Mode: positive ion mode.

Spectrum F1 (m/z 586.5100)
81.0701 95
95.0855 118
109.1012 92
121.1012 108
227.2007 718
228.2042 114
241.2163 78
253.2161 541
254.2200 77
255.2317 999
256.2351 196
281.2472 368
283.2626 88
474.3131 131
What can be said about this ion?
Fragments with one fitting formula: 109.1012 C8H13+, 95.0855 C7H11+, 81.0701 C6H9+. Observed at 9.6 min.

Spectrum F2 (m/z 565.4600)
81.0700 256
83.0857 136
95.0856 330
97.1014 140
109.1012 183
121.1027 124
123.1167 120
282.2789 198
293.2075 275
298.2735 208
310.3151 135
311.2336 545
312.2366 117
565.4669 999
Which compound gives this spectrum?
Fragments with one fitting formula: 109.1012 C8H13+, 97.1014 C7H13+, 95.0856 C7H11+, 83.0857 C6H11+, 81.0700 C6H9+. Observed at 9.6 min.

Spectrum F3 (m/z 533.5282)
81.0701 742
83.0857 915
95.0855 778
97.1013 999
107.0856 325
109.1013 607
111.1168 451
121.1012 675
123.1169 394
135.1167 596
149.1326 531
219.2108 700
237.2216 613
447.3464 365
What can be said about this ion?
Ion C36H69O2+, likely [M+H]+ of C36H68O2; structure open. Likely class: Fatty Acyls. Observed at 9.6 min.
Structure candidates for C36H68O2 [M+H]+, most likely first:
- [(Z)-icos-8-enyl] (Z)-hexadec-6-enoate, CCCCCCCCCC=CCCCCC(=O)OCCCCCCCC=CCCCCCCCCCCC: 44%
- not listed: 56%
Assigned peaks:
- 81.0701 C6H9+
- 83.0857 C6H11+
- 95.0855 C7H11+
- 97.1013 C7H13+
- 107.0856 C8H11+
- 109.1013 C8H13+
- 111.1168 C8H15+
- 149.1326 C11H17+
- 219.2108 C16H27+
- 237.2216 C16H29O+

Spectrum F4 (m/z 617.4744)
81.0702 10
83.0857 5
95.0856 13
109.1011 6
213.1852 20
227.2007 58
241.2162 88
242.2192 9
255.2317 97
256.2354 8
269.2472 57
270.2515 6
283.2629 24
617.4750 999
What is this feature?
Candidate ion formulas, none certain: C38H65O6+ 0.25. Fragments with one fitting formula: 109.1011 C8H13+, 95.0856 C7H11+, 83.0857 C6H11+, 81.0702 C6H9+. Observed at 9.6 min.

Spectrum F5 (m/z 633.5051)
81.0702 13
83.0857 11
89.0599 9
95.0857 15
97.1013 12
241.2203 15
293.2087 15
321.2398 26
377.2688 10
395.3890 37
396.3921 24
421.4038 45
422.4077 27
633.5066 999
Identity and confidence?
Ion formula probably C37H70NaO6+. Observed at 9.7 min.
Assigned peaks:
- 81.0702 C6H9+
- 83.0857 C6H11+
- 95.0857 C7H11+
- 97.1013 C7H13+
- 293.2087 C16H30NaO3+
- 321.2398 C18H34NaO3+
- 395.3890 C26H51O2+
- 633.5066 C37H70NaO6+ (precursor)

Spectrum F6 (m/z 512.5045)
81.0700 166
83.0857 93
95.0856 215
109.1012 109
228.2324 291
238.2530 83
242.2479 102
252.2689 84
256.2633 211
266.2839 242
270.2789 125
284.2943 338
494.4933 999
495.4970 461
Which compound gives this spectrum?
Tentatively the lipid Cer 32:0;O2 (C32H65NO3, [M+H]+). Observed at 9.7 min.
Assigned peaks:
- 81.0700 C6H9+
- 83.0857 C6H11+
- 95.0856 C7H11+
- 109.1012 C8H13+
- 228.2324 C14H30NO+
- 238.2530 C16H32N+
- 242.2479 C15H32NO+
- 252.2689 C17H34N+
- 256.2633 C16H34NO+
- 266.2839 C18H36N+
- 270.2789 C17H36NO+
- 284.2943 C18H38NO+
- 494.4933 C32H64NO2+ (loss of H2O)

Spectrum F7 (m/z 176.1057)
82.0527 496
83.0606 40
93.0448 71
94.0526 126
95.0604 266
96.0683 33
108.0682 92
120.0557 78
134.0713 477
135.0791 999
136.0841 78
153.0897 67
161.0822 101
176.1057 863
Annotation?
No confident match or formula. Observed at 9.7 min.

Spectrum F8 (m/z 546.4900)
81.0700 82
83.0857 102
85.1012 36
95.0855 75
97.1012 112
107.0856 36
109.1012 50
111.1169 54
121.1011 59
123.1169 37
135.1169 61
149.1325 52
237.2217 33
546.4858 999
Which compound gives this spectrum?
Candidate ion formulas, none certain: C35H64NO3+ 0.46. Fragments with one fitting formula: 149.1325 C11H17+, 111.1169 C8H15+, 109.1012 C8H13+, 107.0856 C8H11+, 97.1012 C7H13+, 95.0855 C7H11+, 85.1012 C6H13+, 83.0857 C6H11+, 81.0700 C6H9+. Observed at 9.7 min.

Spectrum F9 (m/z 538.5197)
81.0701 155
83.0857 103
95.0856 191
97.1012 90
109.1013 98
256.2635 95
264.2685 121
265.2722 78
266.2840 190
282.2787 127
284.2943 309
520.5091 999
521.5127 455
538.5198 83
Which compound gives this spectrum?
Tentatively the lipid Cer 34:1;O2 (C34H67NO3, [M+H]+). Observed at 9.8 min.
Assigned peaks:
- 81.0701 C6H9+
- 83.0857 C6H11+
- 95.0856 C7H11+
- 97.1012 C7H13+
- 109.1013 C8H13+
- 256.2635 C16H34NO+
- 264.2685 C18H34N+
- 266.2840 C18H36N+
- 282.2787 C18H36NO+
- 284.2943 C18H38NO+
- 520.5091 C34H66NO2+ (loss of H2O)
- 538.5198 C34H68NO3+ (precursor)

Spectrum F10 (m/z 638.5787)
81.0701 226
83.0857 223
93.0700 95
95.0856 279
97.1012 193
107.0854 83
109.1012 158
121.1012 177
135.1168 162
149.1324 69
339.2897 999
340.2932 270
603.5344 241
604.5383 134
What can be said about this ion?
Fragments with one fitting formula: 149.1324 C11H17+, 109.1012 C8H13+, 107.0854 C8H11+, 97.1012 C7H13+, 95.0856 C7H11+, 93.0700 C7H9+, 83.0857 C6H11+, 81.0701 C6H9+. Observed at 9.8 min.

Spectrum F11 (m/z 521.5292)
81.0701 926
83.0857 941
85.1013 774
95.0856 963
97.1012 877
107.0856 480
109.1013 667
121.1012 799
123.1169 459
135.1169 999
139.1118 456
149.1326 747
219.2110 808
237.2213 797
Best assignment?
Candidate ion formulas, none certain: C35H69O2+ 0.80. If C35H69O2+: assigned ions: 237.2213 C16H29O+, 219.2110 C16H27+, 149.1326 C11H17+, 139.1118 C9H15O+, 109.1013 C8H13+, 107.0856 C8H11+, 97.1012 C7H13+, 95.0856 C7H11+, 85.1013 C6H13+, 83.0857 C6H11+, 81.0701 C6H9+. Observed at 9.8 min.

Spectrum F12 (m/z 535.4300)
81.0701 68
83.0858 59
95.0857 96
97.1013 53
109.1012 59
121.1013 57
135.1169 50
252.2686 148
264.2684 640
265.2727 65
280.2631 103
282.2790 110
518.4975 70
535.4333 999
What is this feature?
Candidate ion formulas, none certain: C28H59N2O7+ 0.12. Fragments with one fitting formula: 109.1012 C8H13+, 97.1013 C7H13+, 95.0857 C7H11+, 83.0858 C6H11+, 81.0701 C6H9+. Observed at 9.8 min.

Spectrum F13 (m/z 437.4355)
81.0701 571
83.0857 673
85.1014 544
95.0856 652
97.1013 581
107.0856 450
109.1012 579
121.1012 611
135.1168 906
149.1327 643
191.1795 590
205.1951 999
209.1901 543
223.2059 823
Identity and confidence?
Candidate ion formulas, none certain: C29H57O2+ 0.85. If C29H57O2+: assigned ions: 223.2059 C15H27O+, 209.1901 C14H25O+, 205.1951 C15H25+, 191.1795 C14H23+, 149.1327 C11H17+, 109.1012 C8H13+, 107.0856 C8H11+, 97.1013 C7H13+, 95.0856 C7H11+, 85.1014 C6H13+, 83.0857 C6H11+, 81.0701 C6H9+. Observed at 9.8 min.

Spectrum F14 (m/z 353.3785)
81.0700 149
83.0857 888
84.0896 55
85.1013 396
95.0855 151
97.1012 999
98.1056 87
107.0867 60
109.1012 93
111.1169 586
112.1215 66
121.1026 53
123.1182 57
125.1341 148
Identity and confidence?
Ion C24H49O+, likely [M+H]+ of C24H48O; structure open. Likely class: Fatty Acyls. Observed at 9.8 min.
Assigned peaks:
- 81.0700 C6H9+
- 83.0857 C6H11+
- 85.1013 C6H13+
- 95.0855 C7H11+
- 97.1012 C7H13+
- 109.1012 C8H13+
- 111.1169 C8H15+

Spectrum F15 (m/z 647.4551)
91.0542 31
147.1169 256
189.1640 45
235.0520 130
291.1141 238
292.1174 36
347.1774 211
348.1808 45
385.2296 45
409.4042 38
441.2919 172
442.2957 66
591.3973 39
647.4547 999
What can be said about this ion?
[M+H]+ of C42H63O3P; best candidate, uncertain: Irgafos 168, CC(C)(C)c1ccc(OP(Oc2ccc(C(C)(C)C)cc2C(C)(C)C)Oc2ccc(C(C)(C)C)cc2C(C)(C)C)c(C(C)(C)C)c1. Likely class: Benzene and substituted derivatives. Observed at 9.9 min.
Structure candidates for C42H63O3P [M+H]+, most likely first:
- Irgafos 168, CC(C)(C)c1ccc(OP(Oc2ccc(C(C)(C)C)cc2C(C)(C)C)Oc2ccc(C(C)(C)C)cc2C(C)(C)C)c(C(C)(C)C)c1: 59%
- tris(3,5-ditert-butylphenyl) phosphite, CC(C)(C)c1cc(OP(Oc2cc(C(C)(C)C)cc(C(C)(C)C)c2)Oc2cc(C(C)(C)C)cc(C(C)(C)C)c2)cc(C(C)(C)C)c1: 4%
- not listed: 37%
Assigned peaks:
- 91.0542 C7H7+
- 147.1169 C11H15+
- 189.1640 C14H21+
- 235.0520 C12H12O3P+
- 291.1141 C16H20O3P+
- 591.3973 C38H56O3P+ (loss of C4H8)
- 647.4547 C42H64O3P+ (precursor)

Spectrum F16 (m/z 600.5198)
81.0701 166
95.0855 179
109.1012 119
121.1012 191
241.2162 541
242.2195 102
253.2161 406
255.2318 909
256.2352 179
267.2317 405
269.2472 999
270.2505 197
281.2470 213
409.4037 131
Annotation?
Ion formula probably C35H70NO6+. Observed at 9.9 min.
Assigned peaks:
- 81.0701 C6H9+
- 95.0855 C7H11+
- 109.1012 C8H13+
- 241.2162 C15H29O2+
- 253.2161 C16H29O2+
- 255.2318 C16H31O2+
- 267.2317 C17H31O2+
- 269.2472 C17H33O2+
- 281.2470 C18H33O2+
- 409.4037 C27H53O2+

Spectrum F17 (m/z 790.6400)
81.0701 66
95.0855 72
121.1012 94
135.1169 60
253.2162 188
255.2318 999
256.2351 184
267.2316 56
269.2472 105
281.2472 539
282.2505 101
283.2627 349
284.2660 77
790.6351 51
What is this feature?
Ion C44H88NO10+, likely [M+NH4]+ of C44H84O10; structure open. Observed at 9.9 min.
Assigned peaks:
- 81.0701 C6H9+
- 95.0855 C7H11+
- 253.2162 C16H29O2+
- 255.2318 C16H31O2+
- 267.2316 C17H31O2+
- 269.2472 C17H33O2+
- 281.2472 C18H33O2+
- 283.2627 C18H35O2+
- 790.6351 C44H88NO10+ (precursor)

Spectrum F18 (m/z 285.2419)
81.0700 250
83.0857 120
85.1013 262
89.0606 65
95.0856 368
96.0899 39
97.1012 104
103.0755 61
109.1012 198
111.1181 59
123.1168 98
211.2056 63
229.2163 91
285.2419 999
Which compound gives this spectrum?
Tentatively the lipid MG 14:0 (C17H34O4, [M+H-H2O]+). Observed at 9.9 min.
Assigned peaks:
- 81.0700 C6H9+
- 83.0857 C6H11+
- 85.1013 C6H13+
- 95.0856 C7H11+
- 97.1012 C7H13+
- 103.0755 C5H11O2+
- 109.1012 C8H13+
- 211.2056 C14H27O+ (loss of C3H6O2)
- 229.2163 C14H29O2+ (loss of C3H4O)
- 285.2419 C17H33O3+ (precursor)

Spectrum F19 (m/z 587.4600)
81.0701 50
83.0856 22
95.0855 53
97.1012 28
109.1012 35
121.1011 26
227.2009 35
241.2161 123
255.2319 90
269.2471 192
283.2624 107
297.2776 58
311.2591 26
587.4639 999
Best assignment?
Fragments with one fitting formula: 109.1012 C8H13+, 97.1012 C7H13+, 95.0855 C7H11+, 83.0856 C6H11+, 81.0701 C6H9+. Observed at 9.9 min.

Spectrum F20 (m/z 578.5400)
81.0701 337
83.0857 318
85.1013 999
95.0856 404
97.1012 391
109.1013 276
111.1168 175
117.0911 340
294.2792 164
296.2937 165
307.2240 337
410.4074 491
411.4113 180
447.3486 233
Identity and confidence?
Fragments with one fitting formula: 117.0911 C6H13O2+, 111.1168 C8H15+, 109.1013 C8H13+, 97.1012 C7H13+, 95.0856 C7H11+, 85.1013 C6H13+, 83.0857 C6H11+, 81.0701 C6H9+. Observed at 9.9 min.

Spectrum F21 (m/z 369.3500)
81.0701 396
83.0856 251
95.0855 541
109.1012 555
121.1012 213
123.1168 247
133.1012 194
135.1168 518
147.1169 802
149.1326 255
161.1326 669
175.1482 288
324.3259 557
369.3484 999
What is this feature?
Fragments with one fitting formula: 161.1326 C12H17+, 149.1326 C11H17+, 147.1169 C11H15+, 133.1012 C10H13+, 109.1012 C8H13+, 95.0855 C7H11+, 83.0856 C6H11+, 81.0701 C6H9+. Observed at 9.9 min.

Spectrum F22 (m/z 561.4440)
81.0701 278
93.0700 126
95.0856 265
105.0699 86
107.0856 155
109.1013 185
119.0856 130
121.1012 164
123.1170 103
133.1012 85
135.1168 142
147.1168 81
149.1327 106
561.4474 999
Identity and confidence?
Fragments with one fitting formula: 149.1327 C11H17+, 147.1168 C11H15+, 133.1012 C10H13+, 119.0856 C9H11+, 109.1013 C8H13+, 107.0856 C8H11+, 105.0699 C8H9+, 95.0856 C7H11+, 93.0700 C7H9+, 81.0701 C6H9+. Observed at 9.9 min.

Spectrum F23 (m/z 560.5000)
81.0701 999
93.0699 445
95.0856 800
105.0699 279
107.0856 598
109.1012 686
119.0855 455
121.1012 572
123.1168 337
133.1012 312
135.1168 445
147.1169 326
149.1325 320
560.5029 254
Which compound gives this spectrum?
Ion formula probably C36H66NO3+. Observed at 10.0 min.
Assigned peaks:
- 81.0701 C6H9+
- 93.0699 C7H9+
- 95.0856 C7H11+
- 105.0699 C8H9+
- 107.0856 C8H11+
- 109.1012 C8H13+
- 119.0855 C9H11+
- 133.1012 C10H13+
- 147.1169 C11H15+
- 149.1325 C11H17+
- 560.5029 C36H66NO3+ (precursor)

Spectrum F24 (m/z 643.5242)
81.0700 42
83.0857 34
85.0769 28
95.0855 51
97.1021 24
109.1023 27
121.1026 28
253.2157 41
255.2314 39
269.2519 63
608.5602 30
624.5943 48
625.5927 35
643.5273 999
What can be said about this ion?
Ion formula probably C39H72NaO5+. A better scan would help confirm this. Observed at 10.0 min.

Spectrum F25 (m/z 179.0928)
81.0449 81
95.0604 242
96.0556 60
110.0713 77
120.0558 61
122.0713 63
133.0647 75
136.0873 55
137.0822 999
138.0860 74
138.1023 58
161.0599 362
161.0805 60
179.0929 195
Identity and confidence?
Ion C8H11N4O+, likely [M+H]+ of C8H10N4O; structure open. Observed at 10.0 min.
Assigned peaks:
- 81.0449 C4H5N2+ (loss of C4H6N2O)
- 95.0604 C5H7N2+ (loss of C3H4N2O)
- 96.0556 C4H6N3+ (loss of C4H5NO)
- 110.0713 C5H8N3+ (loss of C3H3NO)
- 120.0558 C6H6N3+ (loss of C2H5NO)
- 122.0713 C6H8N3+ (loss of C2H3NO)
- 136.0873 C7H10N3+ (loss of HNCO)
- 137.0822 C6H9N4+ (loss of C2H2O)
- 179.0929 C8H11N4O+ (precursor)

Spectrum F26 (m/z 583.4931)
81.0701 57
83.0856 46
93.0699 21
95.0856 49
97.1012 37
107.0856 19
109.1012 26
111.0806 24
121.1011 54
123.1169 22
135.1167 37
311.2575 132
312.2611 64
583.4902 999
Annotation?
Ion formula probably C35H67O6+. This ion alone may not settle the call. Observed at 10.0 min.
Assigned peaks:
- 81.0701 C6H9+
- 83.0856 C6H11+
- 93.0699 C7H9+
- 95.0856 C7H11+
- 97.1012 C7H13+
- 107.0856 C8H11+
- 109.1012 C8H13+
- 111.0806 C7H11O+
- 311.2575 C19H35O3+
- 583.4902 C35H67O6+ (precursor)

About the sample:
The study covers: Homo sapiens, Propionibacterium acnes
Instrument: Q Exactive
Preparation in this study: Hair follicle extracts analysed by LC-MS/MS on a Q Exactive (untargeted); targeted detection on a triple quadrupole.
Study design: Hair follicle extracts were analysed to detect propimycin, a cyclic peptide potentially produced by Propionibacterium acnes in skin pores. Untargeted LC-MS was combined with targeted analysis. Samples include patient follicle extracts, colony samples, blanks and standards.
Title: hair follicles propimycin detection
